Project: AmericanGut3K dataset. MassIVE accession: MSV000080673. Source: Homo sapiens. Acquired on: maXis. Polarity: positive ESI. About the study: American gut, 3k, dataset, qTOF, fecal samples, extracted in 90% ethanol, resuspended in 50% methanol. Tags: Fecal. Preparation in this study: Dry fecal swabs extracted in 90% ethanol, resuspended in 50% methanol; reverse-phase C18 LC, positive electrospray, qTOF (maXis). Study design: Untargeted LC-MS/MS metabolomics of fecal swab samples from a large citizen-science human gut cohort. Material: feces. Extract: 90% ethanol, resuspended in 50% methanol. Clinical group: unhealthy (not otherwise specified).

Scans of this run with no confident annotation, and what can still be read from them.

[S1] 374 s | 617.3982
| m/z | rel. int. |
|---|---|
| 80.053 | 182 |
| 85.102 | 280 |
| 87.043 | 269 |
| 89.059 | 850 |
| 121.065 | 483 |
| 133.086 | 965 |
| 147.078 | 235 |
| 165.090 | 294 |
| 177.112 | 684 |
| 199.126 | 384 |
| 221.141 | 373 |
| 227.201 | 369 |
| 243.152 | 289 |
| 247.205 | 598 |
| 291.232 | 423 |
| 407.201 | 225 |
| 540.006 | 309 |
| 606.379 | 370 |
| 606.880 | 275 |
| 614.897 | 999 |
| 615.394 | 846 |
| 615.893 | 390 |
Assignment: Fragments with one fitting formula: 121.065 C8H9O+, 89.059 C4H9O2+, 87.043 C4H7O2+, 85.102 C6H13+. Often a marker: 89.059 (polyethylene glycol unit); isomers are possible.

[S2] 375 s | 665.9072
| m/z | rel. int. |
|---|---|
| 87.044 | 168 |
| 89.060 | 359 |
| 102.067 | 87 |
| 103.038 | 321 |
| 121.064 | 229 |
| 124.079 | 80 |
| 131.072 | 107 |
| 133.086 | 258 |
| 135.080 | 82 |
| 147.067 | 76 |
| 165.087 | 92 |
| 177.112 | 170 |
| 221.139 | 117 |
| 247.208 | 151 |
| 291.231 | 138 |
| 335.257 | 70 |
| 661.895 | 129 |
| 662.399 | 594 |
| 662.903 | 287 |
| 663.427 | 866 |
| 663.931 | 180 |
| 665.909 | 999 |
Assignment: Fragments with one fitting formula: 133.086 C6H13O3+, 103.038 C4H7O3+, 89.060 C4H9O2+, 87.044 C4H7O2+. Often a marker: 133.086 (polyethylene glycol unit), 89.060 (polyethylene glycol unit); isomers are possible.

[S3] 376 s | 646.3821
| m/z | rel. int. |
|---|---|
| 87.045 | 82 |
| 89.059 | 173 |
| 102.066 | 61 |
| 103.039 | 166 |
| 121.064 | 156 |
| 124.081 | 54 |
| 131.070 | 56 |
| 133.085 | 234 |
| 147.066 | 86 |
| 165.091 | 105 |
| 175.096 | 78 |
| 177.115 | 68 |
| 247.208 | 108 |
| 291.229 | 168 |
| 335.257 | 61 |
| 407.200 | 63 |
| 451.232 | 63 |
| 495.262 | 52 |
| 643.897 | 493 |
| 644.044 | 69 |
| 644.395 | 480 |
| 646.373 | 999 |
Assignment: Fragments with one fitting formula: 103.039 C4H7O3+, 89.059 C4H9O2+. Often a marker: 89.059 (polyethylene glycol unit); isomers are possible.

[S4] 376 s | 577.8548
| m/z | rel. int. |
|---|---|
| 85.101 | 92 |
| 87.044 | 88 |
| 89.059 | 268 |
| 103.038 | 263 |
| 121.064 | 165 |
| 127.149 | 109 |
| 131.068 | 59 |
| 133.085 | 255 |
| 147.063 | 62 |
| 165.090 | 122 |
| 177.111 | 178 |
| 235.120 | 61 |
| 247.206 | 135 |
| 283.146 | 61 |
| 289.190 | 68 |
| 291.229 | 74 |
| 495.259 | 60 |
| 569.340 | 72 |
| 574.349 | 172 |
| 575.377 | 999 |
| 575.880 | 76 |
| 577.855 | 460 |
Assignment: Fragments with one fitting formula: 127.149 C9H19+, 103.038 C4H7O3+, 89.059 C4H9O2+, 87.044 C4H7O2+, 85.101 C6H13+. Often a marker: 89.059 (polyethylene glycol unit); isomers are possible.

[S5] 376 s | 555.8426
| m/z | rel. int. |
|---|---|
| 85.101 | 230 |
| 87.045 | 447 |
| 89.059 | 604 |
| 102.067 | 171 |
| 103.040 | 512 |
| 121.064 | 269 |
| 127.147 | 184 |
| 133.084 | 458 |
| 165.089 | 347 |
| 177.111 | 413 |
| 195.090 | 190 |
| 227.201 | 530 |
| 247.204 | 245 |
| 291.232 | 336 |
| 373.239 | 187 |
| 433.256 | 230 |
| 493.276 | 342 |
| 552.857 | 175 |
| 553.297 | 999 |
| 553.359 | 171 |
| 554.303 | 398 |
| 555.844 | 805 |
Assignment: Fragments with one fitting formula: 127.147 C9H19+, 103.040 C4H7O3+, 89.059 C4H9O2+, 87.045 C4H7O2+, 85.101 C6H13+. Often a marker: 89.059 (polyethylene glycol unit); isomers are possible.

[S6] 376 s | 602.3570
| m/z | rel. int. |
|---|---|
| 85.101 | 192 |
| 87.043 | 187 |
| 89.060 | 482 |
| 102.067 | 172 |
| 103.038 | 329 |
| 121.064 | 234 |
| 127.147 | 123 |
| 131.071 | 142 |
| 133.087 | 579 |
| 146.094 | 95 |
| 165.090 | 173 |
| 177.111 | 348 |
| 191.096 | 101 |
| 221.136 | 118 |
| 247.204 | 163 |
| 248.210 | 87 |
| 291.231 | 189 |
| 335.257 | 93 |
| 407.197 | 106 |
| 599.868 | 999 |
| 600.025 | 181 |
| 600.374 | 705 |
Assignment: Fragments with one fitting formula: 103.038 C4H7O3+, 89.060 C4H9O2+, 87.043 C4H7O2+, 85.101 C6H13+. Often a marker: 89.060 (polyethylene glycol unit); isomers are possible.

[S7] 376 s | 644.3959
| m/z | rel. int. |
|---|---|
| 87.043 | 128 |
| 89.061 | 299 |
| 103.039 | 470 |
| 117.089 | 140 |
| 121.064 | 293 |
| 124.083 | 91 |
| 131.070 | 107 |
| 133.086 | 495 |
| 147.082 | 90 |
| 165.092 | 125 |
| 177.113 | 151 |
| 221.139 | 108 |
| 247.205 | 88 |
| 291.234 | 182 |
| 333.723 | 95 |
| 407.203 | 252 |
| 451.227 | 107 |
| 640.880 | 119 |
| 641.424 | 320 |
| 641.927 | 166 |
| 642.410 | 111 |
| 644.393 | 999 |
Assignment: Fragments with one fitting formula: 133.086 C6H13O3+, 103.039 C4H7O3+. Often a marker: 133.086 (polyethylene glycol unit); isomers are possible.

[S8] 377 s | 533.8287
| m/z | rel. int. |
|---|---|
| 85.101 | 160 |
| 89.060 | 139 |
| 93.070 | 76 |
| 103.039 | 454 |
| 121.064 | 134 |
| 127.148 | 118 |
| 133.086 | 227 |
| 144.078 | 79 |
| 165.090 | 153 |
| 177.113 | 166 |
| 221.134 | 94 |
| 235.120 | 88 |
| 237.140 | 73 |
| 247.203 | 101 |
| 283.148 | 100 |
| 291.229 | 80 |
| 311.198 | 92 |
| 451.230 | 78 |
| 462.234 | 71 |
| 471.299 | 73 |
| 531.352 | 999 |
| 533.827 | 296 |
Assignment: Fragments with one fitting formula: 127.148 C9H19+, 103.039 C4H7O3+, 93.070 C7H9+, 89.060 C4H9O2+, 85.101 C6H13+.

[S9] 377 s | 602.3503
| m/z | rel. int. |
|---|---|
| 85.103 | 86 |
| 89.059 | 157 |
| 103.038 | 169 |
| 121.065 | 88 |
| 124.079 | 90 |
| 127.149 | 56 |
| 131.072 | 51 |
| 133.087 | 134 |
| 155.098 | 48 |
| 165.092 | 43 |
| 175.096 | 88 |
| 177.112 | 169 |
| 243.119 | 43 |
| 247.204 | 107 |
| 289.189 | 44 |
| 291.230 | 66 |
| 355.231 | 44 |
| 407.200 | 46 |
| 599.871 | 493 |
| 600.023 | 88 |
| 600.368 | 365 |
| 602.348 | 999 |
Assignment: Fragments with one fitting formula: 121.065 C8H9O+, 103.038 C4H7O3+, 89.059 C4H9O2+. Often a marker: 89.059 (polyethylene glycol unit); isomers are possible.

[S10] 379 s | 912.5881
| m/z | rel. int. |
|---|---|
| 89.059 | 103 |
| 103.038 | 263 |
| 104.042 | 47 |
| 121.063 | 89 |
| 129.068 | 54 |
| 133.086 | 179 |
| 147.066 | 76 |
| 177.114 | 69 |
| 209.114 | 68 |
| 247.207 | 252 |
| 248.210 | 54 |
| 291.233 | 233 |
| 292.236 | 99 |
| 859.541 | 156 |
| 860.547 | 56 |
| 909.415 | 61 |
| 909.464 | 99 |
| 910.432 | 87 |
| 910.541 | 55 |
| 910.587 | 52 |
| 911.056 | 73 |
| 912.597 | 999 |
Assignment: Fragments with one fitting formula: 133.086 C6H13O3+, 103.038 C4H7O3+, 89.059 C4H9O2+. Often a marker: 133.086 (polyethylene glycol unit), 89.059 (polyethylene glycol unit); isomers are possible.

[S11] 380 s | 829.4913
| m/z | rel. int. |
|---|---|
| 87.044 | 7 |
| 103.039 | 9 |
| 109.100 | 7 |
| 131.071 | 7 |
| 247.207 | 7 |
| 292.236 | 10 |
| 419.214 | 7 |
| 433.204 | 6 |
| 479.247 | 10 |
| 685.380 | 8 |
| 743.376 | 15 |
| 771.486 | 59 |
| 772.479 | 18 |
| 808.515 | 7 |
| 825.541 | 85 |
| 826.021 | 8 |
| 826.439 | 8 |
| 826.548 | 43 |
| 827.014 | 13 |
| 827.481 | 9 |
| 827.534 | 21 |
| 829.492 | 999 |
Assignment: Fragments with one fitting formula: 131.071 C6H11O3+, 103.039 C4H7O3+, 87.044 C4H7O2+.

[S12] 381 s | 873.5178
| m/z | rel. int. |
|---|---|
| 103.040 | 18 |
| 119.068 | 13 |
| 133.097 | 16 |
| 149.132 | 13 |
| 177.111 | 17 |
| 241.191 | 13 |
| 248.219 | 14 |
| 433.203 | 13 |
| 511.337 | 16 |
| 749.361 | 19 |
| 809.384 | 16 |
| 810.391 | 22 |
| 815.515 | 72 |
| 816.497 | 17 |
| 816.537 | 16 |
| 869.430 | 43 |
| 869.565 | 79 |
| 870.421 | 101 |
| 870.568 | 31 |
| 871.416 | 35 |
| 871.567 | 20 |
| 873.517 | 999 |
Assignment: Fragments with one fitting formula: 149.132 C11H17+, 103.040 C4H7O3+.

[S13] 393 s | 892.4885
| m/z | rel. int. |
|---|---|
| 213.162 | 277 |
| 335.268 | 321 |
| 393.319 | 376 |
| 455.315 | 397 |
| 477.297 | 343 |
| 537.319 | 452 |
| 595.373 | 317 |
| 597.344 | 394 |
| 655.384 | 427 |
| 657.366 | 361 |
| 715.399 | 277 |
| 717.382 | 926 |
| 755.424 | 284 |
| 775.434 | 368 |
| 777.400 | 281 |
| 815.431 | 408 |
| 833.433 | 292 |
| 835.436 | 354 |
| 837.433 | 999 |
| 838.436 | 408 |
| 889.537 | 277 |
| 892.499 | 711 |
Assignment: Ion formula probably C43H74NO18+. A better scan would help confirm this. (p = 0.79)

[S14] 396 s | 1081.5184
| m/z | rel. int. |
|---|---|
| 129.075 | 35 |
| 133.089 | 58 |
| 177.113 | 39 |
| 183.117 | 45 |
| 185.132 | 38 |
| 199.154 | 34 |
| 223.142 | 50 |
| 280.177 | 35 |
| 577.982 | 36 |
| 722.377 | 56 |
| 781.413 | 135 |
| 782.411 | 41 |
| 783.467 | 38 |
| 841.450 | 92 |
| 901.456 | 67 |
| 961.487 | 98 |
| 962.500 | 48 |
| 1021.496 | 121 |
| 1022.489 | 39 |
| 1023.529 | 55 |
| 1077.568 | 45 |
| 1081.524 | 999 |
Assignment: Losses from the precursor: C2H4O2 to 1021.496, C6H12O6 to 901.456.

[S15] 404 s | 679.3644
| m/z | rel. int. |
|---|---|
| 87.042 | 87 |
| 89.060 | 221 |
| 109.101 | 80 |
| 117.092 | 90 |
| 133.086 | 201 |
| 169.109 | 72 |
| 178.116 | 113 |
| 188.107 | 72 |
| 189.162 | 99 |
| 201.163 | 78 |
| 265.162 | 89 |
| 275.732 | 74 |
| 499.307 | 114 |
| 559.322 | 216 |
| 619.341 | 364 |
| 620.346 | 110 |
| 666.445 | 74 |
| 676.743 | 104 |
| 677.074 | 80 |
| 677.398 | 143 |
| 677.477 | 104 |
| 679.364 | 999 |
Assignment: Losses from the precursor: C2H4O2 to 619.341. Fragments with one fitting formula: 133.086 C6H13O3+, 109.101 C8H13+, 89.060 C4H9O2+. Often a marker: 133.086 (polyethylene glycol unit), 89.060 (polyethylene glycol unit); isomers are possible.

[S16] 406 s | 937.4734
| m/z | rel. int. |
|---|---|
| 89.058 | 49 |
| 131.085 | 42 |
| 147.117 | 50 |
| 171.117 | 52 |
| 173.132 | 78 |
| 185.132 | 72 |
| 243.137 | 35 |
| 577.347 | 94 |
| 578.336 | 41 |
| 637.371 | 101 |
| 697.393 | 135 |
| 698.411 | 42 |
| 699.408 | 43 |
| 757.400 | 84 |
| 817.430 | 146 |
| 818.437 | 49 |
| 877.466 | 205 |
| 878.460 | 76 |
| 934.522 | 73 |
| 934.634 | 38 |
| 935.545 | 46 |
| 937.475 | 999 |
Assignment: Ion formula probably C46H74NaO18+. (p = 0.58)

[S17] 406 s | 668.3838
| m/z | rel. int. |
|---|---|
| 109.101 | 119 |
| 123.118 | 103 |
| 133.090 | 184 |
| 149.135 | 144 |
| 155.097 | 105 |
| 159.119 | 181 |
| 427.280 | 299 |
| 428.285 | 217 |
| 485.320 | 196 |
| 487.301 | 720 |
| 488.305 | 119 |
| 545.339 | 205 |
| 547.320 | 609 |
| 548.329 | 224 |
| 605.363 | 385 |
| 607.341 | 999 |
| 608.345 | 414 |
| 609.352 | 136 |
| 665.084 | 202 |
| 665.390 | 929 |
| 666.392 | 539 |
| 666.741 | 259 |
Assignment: Fragments with one fitting formula: 109.101 C8H13+.

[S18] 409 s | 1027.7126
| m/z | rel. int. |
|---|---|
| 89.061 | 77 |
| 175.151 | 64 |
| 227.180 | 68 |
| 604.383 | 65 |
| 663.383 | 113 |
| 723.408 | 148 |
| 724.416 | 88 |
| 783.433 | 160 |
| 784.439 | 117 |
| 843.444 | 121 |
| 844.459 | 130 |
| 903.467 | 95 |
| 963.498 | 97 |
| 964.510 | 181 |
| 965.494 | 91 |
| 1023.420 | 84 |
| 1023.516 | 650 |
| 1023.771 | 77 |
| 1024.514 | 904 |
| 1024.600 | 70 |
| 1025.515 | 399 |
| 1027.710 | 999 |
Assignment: Ion formula probably C51H104NaO18+. Another ion of the same compound would help confirm this. Some main peaks are unassigned, so the spectrum may be mixed.

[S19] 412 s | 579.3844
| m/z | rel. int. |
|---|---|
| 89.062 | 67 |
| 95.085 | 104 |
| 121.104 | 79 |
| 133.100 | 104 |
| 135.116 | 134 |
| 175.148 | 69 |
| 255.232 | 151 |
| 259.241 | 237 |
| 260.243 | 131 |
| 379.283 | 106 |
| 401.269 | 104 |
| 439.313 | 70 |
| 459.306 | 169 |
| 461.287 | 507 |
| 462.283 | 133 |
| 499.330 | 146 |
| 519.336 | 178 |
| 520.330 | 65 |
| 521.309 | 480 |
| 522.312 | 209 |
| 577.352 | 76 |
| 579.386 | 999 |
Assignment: Fragments with one fitting formula: 133.100 C10H13+, 95.085 C7H11+.

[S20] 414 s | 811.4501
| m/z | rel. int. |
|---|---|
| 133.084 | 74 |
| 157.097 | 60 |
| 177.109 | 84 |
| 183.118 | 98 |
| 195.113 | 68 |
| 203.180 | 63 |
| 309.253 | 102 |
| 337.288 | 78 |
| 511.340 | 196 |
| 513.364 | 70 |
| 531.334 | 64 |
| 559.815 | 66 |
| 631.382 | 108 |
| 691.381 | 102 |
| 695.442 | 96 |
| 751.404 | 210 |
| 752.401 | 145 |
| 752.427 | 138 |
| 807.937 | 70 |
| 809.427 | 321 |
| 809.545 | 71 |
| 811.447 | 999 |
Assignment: Losses from the precursor: C6H12O6 to 631.382.

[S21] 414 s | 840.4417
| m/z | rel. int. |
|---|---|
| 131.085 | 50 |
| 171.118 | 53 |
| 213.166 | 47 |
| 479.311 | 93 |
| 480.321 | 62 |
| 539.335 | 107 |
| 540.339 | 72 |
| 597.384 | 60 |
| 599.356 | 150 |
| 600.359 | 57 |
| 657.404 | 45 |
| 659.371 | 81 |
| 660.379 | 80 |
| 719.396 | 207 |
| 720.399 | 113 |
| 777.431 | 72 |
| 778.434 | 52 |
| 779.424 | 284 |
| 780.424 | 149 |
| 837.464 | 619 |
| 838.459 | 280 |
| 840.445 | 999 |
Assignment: Losses from the precursor: C6H12O6 to 660.379. Ion formula probably C41H68NaO16+. The selected precursor is its M+1 isotope peak. (p = 0.71)

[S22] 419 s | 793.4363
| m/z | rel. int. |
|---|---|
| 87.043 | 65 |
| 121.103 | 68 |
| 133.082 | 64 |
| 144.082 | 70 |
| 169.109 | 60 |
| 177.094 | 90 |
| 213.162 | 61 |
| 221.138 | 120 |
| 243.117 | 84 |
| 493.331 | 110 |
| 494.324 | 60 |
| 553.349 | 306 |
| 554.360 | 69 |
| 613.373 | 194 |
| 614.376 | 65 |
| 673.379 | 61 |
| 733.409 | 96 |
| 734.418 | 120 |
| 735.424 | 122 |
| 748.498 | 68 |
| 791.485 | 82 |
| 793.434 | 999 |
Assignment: Losses from the precursor: C6H12O6 to 613.373. Fragments with one fitting formula: 87.043 C4H7O2+.
